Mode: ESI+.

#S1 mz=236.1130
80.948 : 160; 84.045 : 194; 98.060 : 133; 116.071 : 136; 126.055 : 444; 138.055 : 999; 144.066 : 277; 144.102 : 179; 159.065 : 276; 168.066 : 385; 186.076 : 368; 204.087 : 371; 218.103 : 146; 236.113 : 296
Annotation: [M+H]+ of C9H17NO6; a weak lead is Methyl 2-acetamido-2-deoxy-glucopyranoside, COC1OC(CO)C(O)C(O)C1NC(C)=O or something close to it. Class: Organooxygen compounds. Eluted at 4.7 min.
Candidates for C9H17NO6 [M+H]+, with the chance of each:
  COC1C(O)C(CO)OC(O)C1NC(C)=O, p=0.13
  Methyl 2-acetamido-2-deoxy-glucopyranoside, COC1OC(CO)C(O)C(O)C1NC(C)=O, p=0.10
  not listed, p=0.77

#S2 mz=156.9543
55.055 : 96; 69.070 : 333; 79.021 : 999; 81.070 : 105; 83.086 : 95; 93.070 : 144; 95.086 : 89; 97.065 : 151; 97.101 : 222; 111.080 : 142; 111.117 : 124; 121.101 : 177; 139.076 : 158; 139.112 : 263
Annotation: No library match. Formula: undetermined. Eluted at 4.7 min.

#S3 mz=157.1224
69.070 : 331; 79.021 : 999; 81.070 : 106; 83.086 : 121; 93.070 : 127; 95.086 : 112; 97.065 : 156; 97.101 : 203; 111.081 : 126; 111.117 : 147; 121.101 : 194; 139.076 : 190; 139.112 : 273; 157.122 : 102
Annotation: C9H17O2+; most likely C9H16O2 as [M+H]+. No structure assigned. Eluted at 4.7 min.
Candidates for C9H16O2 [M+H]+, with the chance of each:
  Delta-nonalactone, CCCCC1CCCC(=O)O1, p=0.10
  not listed, p=0.90

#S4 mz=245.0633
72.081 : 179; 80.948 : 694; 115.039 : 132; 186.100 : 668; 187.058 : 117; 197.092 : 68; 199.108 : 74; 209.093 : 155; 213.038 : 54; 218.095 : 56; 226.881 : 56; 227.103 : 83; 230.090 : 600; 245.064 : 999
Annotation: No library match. Formula: undetermined. Fragments with one fitting formula: 115.039 C5H7O3+. Eluted at 4.7 min.

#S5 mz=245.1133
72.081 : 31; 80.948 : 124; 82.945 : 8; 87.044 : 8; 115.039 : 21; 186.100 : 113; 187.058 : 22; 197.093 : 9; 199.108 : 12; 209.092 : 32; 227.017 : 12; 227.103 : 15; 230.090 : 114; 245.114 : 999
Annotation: The ion is C10H17N2O5+. Class: Carboxylic acids and derivatives. Eluted at 4.7 min.

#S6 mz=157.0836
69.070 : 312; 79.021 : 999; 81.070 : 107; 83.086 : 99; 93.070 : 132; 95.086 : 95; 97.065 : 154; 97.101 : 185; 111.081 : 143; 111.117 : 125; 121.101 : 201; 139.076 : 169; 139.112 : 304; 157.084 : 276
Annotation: C6H14NaO3+; most likely C6H14O3 as [M+Na]+. No structure assigned. Much of the strong signal is not assigned to this ion. Eluted at 4.7 min.

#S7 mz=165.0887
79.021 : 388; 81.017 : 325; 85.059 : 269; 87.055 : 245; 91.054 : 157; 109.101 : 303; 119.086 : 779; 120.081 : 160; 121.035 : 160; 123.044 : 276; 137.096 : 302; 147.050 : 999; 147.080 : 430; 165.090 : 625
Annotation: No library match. Formula: undetermined. Fragments with one fitting formula: 120.081 C8H10N+, 109.101 C8H13+, 91.054 C7H7+. Possible markers: 120.081 (phenylalanine immonium), 91.054 (benzyl or tropylium). Eluted at 4.7 min.

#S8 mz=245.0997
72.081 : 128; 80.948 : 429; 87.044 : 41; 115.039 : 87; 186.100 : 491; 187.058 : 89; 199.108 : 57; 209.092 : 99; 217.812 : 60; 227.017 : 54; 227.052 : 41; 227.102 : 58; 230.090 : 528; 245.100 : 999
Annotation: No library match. Formula: undetermined. Fragments with one fitting formula: 87.044 C4H7O2+, 72.081 C4H10N+. Eluted at 4.7 min.

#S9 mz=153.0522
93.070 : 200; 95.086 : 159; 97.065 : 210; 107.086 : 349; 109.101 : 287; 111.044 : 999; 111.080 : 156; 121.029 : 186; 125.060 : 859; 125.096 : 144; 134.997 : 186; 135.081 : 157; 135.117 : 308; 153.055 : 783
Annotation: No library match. Formula: undetermined. Fragments with one fitting formula: 111.044 C6H7O2+, 97.065 C6H9O+. Eluted at 4.8 min.

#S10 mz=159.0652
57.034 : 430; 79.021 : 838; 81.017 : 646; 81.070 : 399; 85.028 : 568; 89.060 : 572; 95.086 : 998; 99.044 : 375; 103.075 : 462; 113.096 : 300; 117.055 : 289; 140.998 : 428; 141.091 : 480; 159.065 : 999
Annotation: C7H11O4+; most likely C7H10O4 as [M+H]+. No structure assigned. Eluted at 4.8 min.

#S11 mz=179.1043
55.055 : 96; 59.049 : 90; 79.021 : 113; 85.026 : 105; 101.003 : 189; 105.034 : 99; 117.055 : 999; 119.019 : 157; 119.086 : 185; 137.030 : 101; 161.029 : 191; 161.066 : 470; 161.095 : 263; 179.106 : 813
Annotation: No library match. Formula: undetermined. Fragments with one fitting formula: 117.055 C5H9O3+, 59.049 C3H7O+, 55.055 C4H7+. Eluted at 4.8 min.

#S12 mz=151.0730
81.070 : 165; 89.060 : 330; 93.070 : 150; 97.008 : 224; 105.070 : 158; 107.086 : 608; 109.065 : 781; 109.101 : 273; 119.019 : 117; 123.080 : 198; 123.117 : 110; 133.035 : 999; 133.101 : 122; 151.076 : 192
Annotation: The ion is C9H11O2+. Eluted at 4.8 min.

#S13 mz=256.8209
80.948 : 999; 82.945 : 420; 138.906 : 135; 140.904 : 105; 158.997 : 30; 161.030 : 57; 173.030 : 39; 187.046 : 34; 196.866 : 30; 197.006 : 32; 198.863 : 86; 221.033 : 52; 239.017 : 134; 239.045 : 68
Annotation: Likely inorganic or metal-containing ion. Eluted at 4.8 min.

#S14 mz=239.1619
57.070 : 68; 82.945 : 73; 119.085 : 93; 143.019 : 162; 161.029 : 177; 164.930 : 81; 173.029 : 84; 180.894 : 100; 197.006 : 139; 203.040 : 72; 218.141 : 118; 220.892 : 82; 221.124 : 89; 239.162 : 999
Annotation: Ion formula probably C12H24NaO3+. Another ion of the same compound would help confirm this. Eluted at 4.8 min.

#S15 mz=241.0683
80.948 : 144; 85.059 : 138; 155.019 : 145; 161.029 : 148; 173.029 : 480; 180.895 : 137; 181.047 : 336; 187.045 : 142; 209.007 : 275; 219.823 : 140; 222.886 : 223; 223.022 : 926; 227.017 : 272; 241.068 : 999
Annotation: The ion is C9H14NaO6+. Eluted at 4.8 min.

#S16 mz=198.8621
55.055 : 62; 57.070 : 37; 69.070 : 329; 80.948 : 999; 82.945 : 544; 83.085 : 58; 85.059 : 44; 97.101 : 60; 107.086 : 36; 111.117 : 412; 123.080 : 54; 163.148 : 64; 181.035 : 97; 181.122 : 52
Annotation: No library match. Formula: undetermined. Eluted at 4.8 min.

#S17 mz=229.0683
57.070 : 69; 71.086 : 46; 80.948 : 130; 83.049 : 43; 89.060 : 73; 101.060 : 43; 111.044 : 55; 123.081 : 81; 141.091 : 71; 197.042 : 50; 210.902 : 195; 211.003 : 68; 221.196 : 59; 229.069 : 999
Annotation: C8H14NaO6+; most likely C8H14O6 as [M+Na]+. No structure assigned. A better scan would help confirm this. Eluted at 4.8 min.

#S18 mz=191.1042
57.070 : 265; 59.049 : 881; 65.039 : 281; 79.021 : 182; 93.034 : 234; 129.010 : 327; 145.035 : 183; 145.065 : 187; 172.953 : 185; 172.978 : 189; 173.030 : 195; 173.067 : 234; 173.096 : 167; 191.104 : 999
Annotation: Ion formula probably C10H16NaO2+. Eluted at 4.8 min.

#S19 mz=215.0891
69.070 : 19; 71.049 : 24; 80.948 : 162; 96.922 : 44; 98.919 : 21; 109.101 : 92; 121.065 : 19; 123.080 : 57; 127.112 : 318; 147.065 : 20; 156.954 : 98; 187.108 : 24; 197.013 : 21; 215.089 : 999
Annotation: Ion formula probably C8H16NaO5+. This spectrum alone may not be enough to confirm it. Eluted at 4.9 min.

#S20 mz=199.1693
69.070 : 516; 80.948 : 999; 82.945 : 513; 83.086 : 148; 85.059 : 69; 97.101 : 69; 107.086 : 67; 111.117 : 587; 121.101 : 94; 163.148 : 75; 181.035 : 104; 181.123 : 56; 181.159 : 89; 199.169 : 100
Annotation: The ion is C12H23O2+. Eluted at 4.9 min.

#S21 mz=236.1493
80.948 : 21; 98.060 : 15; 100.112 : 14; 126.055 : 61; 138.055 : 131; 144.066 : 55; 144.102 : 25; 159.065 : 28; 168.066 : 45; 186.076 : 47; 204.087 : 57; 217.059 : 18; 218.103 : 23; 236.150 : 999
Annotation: Ion formula probably C10H22NO5+. This spectrum alone may not be enough to confirm it. Eluted at 4.9 min.
Candidates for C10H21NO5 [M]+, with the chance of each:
  C[N+](C)(C)C(CCOCC(O)CO)C(=O)[O-], p=0.29
  not listed, p=0.71

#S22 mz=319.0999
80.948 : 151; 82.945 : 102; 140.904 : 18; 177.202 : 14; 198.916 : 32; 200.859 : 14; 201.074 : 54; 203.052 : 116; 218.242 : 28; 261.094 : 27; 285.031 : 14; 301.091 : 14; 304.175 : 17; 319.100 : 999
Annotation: C11H20NaO9+; most likely C11H20O9 as [M+Na]+. No structure assigned. Eluted at 4.9 min.

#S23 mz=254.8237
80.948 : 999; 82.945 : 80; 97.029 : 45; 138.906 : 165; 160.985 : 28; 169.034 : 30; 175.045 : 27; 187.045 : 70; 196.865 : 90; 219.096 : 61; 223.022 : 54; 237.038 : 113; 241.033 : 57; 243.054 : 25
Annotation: Reads as salt cluster ion (Cl4Na5+). Eluted at 4.9 min.

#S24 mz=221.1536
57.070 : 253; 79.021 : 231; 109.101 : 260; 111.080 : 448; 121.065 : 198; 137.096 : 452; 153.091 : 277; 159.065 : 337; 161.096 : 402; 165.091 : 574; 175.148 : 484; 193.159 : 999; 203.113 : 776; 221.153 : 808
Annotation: C14H21O2+; most likely C14H20O2 as [M+H]+. No structure assigned. Eluted at 4.9 min.
Candidates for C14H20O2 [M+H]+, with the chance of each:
  2,6-Di-tert-butyl-1,4-benzoquinone, CC(C)(C)C1=CC(=O)C=C(C(C)(C)C)C1=O, p=0.06
  3,5-Di-tert-butyl-o-benzoquinone, CC(C)(C)C1=CC(=O)C(=O)C(C(C)(C)C)=C1, p=0.06
  not listed, p=0.88

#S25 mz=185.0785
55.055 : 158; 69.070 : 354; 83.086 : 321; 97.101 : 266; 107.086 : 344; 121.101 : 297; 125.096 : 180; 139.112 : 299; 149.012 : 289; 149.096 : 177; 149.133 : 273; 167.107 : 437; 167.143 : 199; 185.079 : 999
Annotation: Ion formula probably C7H14NaO4+. Eluted at 4.9 min.

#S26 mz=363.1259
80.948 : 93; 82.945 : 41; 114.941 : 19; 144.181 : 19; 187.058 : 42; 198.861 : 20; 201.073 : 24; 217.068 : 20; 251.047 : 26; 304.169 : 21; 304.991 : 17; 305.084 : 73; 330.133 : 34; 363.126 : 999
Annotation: Ion formula probably C13H24NaO10+. A better scan would help confirm this. Eluted at 4.9 min.

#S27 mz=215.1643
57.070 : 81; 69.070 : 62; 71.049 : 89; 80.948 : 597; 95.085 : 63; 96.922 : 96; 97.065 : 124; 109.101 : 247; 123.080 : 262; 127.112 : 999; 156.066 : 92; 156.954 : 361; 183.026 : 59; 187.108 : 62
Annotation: Ion formula probably C12H23O3+. Eluted at 4.9 min.

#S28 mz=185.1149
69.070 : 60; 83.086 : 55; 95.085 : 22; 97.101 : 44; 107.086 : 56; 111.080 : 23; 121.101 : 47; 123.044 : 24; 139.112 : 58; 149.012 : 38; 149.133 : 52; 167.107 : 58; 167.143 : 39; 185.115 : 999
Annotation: Ion formula probably C8H18NaO3+. A better scan would help confirm this. Eluted at 4.9 min.

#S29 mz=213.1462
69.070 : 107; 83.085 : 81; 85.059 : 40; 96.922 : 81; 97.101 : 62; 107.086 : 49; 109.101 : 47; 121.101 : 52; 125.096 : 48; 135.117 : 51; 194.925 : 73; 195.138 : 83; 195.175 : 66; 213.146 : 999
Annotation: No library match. Formula: undetermined. Eluted at 4.9 min.

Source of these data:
Listed for the study as a whole: Synechococcus, environmental samples
Instrument: Q Exactive HF
Study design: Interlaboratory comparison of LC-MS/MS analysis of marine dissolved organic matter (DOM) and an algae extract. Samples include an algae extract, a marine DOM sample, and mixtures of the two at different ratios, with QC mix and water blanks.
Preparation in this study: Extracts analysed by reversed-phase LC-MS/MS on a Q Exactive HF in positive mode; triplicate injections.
Run details: material: marine dissolved organic matter; method: positive mode LC-MS/MS, Q Exactive HF
Data set: DOM Interlab-LCMS 2021 - Lab24
Tags: InterLab Study, DOM
Accession: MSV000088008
